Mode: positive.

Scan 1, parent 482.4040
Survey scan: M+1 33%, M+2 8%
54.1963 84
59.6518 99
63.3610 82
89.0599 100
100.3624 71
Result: Tentative composition C25H56NO7+. A better scan would help confirm this. Some main peaks are unassigned, so the spectrum may be mixed. It comes off at 1.2 min. Energy setting: 50.

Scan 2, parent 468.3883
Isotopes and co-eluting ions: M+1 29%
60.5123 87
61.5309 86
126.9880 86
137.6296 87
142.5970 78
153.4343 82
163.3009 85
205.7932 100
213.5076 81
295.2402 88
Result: Tentative composition C24H54NO7+. A better scan would help confirm this. Some main peaks are unassigned, so the spectrum may be mixed. It comes off at 1.1 min. Energy setting: 50.

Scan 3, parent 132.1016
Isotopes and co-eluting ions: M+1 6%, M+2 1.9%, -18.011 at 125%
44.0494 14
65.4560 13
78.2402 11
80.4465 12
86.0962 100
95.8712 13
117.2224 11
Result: Likely formula C6H13NO2 ([M+H]+, ion C6H14NO2+). Likely class: Carboxylic acids and derivatives. It comes off at 1.1 min. Energy setting: 50.
Peak formulas, by exact mass: 44.0494: C2H6N+ (loss of C4H8O2); 86.0962: C5H12N+ (loss of CH2O2)
Possible structures for C6H13NO2 [M+H]+ (probability): 26% Isoleucine, CCC(C)C(N)C(=O)O; 4% Leucine, CC(C)CC(N)C(=O)O; 70% other

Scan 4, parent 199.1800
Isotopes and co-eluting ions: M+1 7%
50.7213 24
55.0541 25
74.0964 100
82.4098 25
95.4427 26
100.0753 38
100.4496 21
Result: Likely formula C11H22N2O ([M+H]+, ion C11H23N2O+). Likely class: Organic carbonic acids and derivatives. It comes off at 1.1 min. Energy setting: 50.
Peak formulas, by exact mass: 55.0541: C4H7+; 74.0964: C4H12N+; 100.0753: C5H10NO+ (loss of C6H13N)
Possible structures for C11H22N2O [M+H]+ (probability): 20% 3-cyclohexyl-1,1-diethylurea, CCN(CC)C(=O)NC1CCCCC1; 80% other

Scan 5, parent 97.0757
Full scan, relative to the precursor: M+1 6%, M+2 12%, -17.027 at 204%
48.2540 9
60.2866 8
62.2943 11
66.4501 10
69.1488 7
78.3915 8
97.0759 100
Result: The ion is C5H9N2+. A better scan would help confirm this. It comes off at 1.2 min. Energy setting: 50.

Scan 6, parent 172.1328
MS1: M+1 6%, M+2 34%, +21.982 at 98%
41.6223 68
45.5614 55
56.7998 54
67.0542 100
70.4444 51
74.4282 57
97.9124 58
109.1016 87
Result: The ion is C9H18NO2+. Some main peaks are unassigned, so the spectrum may be mixed. It comes off at 1.1 min. Energy setting: 50.

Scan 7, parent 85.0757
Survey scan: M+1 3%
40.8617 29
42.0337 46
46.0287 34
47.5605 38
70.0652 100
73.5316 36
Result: The ion is C4H9N2+. It comes off at 1.2 min. Energy setting: 50.

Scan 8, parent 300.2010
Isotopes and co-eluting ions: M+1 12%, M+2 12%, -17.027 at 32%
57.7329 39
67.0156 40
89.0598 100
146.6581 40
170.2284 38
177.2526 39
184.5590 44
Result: The ion is C12H30NO7+. A better scan would help confirm this. Some main peaks are unassigned, so the spectrum may be mixed. It comes off at 1.1 min. Energy setting: 50.

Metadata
Acquired on: Thermo Orbitrap Exploris 240
Run details: run type: blank
Dataset: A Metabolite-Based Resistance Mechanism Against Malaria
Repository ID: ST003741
